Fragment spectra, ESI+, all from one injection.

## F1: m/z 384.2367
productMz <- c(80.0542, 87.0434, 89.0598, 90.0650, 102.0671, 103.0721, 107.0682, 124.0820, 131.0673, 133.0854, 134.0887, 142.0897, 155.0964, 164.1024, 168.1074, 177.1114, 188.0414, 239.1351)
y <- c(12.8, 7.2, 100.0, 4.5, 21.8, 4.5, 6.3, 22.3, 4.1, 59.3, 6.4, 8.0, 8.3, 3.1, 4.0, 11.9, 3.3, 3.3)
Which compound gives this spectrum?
Best ion formula, uncertain: C20H34NO6+. A better scan would help confirm this. Elutes at 140 s.
Assigned peaks: 87.0434 C4H7O2+; 89.0598 C4H9O2+; 133.0854 C6H13O3+; 177.1114 C8H17O4+

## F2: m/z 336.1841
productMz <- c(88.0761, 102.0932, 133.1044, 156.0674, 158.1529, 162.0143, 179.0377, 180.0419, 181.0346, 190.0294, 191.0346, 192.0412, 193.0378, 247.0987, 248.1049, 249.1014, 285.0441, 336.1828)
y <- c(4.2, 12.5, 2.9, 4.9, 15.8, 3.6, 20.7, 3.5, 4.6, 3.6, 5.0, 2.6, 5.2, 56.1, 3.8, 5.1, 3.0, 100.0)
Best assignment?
Tentatively Hydroxychloroquine, CCN(CCO)CCCC(C)Nc1ccnc2cc(Cl)ccc12 (C18H26ClN3O, [M+H]+). Likely class: Quinolines and derivatives. Elutes at 140 s.
Chance of each structure for C18H26ClN3O [M+H]+: Hydroxychloroquine, CCN(CCO)CCCC(C)Nc1ccnc2cc(Cl)ccc12: 0.56; CCN(CCO)CCCC(C)Nc1ccnc2ccc(Cl)cc12: 0.05; something else: 0.39
Assigned peaks: 88.0761 C4H10NO+; 158.1529 C9H20NO+; 247.0987 C14H16ClN2+; 336.1828 precursor

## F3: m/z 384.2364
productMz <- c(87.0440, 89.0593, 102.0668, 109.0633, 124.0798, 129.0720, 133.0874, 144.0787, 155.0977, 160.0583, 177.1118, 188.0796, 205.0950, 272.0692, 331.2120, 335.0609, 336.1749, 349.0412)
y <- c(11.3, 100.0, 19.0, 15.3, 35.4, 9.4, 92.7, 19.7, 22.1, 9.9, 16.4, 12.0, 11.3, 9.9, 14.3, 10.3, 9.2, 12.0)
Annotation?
Best ion formula, uncertain: C20H34NO6+. A better scan would help confirm this. Elutes at 141 s.
Assigned peaks: 87.0440 C4H7O2+; 89.0593 C4H9O2+; 133.0874 C9H11N+•; 177.1118 C8H17O4+; 331.2120 C20H29NO3+•

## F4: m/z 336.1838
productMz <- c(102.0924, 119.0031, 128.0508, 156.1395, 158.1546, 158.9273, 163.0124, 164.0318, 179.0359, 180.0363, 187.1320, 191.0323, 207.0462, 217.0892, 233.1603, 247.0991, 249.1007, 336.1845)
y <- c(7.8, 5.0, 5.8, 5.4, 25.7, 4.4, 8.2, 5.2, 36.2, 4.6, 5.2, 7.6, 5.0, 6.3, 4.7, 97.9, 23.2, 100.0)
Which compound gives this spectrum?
Tentatively Hydroxychloroquine, CCN(CCO)CCCC(C)Nc1ccnc2cc(Cl)ccc12 (C18H26ClN3O, [M+H]+). Likely class: Quinolines and derivatives. Elutes at 142 s.
Chance of each structure for C18H26ClN3O [M+H]+: Hydroxychloroquine, CCN(CCO)CCCC(C)Nc1ccnc2cc(Cl)ccc12: 0.56; CCN(CCO)CCCC(C)Nc1ccnc2ccc(Cl)cc12: 0.05; something else: 0.39
Assigned peaks: 179.0359 C9H8ClN2+; 247.0991 C14H16ClN2+; 336.1845 precursor

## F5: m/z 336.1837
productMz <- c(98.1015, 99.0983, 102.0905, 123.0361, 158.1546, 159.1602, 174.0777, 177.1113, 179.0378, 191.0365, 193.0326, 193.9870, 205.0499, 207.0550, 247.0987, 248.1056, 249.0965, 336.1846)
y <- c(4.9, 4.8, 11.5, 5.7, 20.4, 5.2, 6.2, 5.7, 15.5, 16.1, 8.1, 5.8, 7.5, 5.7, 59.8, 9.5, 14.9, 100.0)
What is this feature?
Tentatively Hydroxychloroquine, CCN(CCO)CCCC(C)Nc1ccnc2cc(Cl)ccc12 (C18H26ClN3O, [M+H]+). Likely class: Quinolines and derivatives. Elutes at 143 s.
Chance of each structure for C18H26ClN3O [M+H]+: Hydroxychloroquine, CCN(CCO)CCCC(C)Nc1ccnc2cc(Cl)ccc12: 0.56; something else: 0.44
Assigned peaks: 102.0905 C5H12NO+; 174.0777 C10H10N2O+•; 191.0365 C10H8ClN2+; 247.0987 C14H16ClN2+; 248.1056 C14H17ClN2+•; 336.1846 precursor

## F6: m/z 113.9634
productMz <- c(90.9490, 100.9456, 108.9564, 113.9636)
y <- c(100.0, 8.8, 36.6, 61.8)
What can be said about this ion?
Reads as iron adduct ion (FeC2H4NO+). Elutes at 143 s.

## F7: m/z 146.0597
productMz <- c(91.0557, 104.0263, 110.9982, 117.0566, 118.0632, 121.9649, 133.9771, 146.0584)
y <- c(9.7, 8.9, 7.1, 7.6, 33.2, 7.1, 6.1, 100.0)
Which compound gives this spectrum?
The ion is C9H8NO+. A better scan would help confirm this. Elutes at 143 s.

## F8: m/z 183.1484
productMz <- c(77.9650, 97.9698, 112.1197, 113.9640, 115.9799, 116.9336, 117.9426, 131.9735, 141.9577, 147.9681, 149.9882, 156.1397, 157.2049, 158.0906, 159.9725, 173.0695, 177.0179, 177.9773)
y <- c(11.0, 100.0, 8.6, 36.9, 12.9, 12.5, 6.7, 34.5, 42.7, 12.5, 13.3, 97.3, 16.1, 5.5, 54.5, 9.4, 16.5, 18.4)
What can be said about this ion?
The ion is C10H19N2O+. A better scan would help confirm this. Much of the strong signal is not assigned to this ion. Elutes at 146 s.

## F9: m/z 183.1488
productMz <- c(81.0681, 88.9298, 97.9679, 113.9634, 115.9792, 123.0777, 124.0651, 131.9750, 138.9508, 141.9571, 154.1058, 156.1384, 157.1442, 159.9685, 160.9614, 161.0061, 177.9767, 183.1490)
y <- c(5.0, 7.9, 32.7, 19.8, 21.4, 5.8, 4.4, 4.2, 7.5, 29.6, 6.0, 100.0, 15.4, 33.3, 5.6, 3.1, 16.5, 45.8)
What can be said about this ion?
Ion C10H19N2O+, likely [M+H]+ of C10H18N2O; structure open. Much of the strong signal is not assigned to this ion. Elutes at 147 s.

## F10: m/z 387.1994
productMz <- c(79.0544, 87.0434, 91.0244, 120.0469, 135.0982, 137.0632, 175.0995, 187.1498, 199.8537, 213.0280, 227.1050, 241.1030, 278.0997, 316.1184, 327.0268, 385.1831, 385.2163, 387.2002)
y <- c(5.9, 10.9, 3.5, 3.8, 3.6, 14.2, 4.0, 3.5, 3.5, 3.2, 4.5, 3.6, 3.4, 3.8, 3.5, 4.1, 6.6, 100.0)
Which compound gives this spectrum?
Low-mass fragments fit 87.0434 C4H7O2+, 79.0544 C6H7+. No formula scored well. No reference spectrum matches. Elutes at 152 s.

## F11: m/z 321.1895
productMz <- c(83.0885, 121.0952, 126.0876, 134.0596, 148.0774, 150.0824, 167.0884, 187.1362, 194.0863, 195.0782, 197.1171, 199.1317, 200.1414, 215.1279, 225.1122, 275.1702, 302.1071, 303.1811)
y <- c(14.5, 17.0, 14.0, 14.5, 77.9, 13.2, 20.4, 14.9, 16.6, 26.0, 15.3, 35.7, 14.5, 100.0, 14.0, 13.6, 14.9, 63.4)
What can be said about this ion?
Best ion formula, uncertain: C15H29O7+. A better scan would help confirm this. Much of the strong signal is not assigned to this ion. Elutes at 153 s.

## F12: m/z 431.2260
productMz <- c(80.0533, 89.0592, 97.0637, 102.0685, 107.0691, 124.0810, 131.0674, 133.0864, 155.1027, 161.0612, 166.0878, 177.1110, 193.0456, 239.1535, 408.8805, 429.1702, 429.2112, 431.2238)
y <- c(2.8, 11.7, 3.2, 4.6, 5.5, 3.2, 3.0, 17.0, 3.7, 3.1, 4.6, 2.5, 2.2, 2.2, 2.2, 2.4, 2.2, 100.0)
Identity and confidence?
Ion C19H36NaO9+, likely [M+Na]+ of C19H36O9; structure open. This ion alone may not settle the call. Elutes at 155 s.
Assigned peaks: 89.0592 C4H9O2+; 97.0637 C6H9O+; 107.0691 C4H11O3+; 133.0864 C6H13O3+; 177.1110 C8H17O4+; 431.2238 precursor

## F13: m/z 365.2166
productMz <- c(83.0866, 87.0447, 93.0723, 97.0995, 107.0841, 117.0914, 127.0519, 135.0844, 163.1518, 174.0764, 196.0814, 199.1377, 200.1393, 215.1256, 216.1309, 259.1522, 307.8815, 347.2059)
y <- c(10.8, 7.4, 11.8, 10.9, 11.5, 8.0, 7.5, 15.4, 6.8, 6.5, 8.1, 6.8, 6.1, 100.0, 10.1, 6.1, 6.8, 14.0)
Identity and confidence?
The ion is C17H33O8+. A better scan would help confirm this. Much of the strong signal is not assigned to this ion. Elutes at 155 s.

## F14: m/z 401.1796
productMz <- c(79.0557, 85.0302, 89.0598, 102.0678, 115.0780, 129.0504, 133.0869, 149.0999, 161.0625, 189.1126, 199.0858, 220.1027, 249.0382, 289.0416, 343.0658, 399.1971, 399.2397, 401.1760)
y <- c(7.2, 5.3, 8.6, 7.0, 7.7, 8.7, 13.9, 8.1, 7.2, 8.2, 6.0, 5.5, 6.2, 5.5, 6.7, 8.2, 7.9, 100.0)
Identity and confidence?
Low-mass fragments fit 89.0598 C4H9O2+. No formula scored well. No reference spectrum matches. Elutes at 156 s.

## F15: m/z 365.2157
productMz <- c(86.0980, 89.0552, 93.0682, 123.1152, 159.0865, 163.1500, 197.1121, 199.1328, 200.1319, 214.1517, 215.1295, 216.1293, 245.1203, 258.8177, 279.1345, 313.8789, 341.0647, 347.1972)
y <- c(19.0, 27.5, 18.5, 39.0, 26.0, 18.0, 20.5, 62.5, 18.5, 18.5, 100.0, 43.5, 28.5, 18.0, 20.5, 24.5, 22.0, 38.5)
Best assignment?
No formula scored well. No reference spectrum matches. Elutes at 157 s.

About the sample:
Source: Homo sapiens
MS platform: maXis
Extract: 90% ethanol
Material: feces (swab extract)
Data set: AMG 500 09202016
